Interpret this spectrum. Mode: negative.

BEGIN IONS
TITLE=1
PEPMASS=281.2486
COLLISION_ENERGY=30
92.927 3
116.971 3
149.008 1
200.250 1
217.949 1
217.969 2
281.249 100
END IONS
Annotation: Likely inorganic or metal-containing ion. Retention time: 622 s.

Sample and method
Sample origin: Homo sapiens
Mass spectrometer: Thermo Q Exactive HF hybrid Orbitrap
Study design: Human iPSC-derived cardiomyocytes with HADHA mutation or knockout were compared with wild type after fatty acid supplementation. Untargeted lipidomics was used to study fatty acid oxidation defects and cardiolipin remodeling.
Material: iPSC-derived cardiomyocytes
Method: reversed phase C18, negative mode
Mass range: lowmz
Genotype: HADHA mutant
Treatment: fatty acid supplementation
Time: 6 days
Study: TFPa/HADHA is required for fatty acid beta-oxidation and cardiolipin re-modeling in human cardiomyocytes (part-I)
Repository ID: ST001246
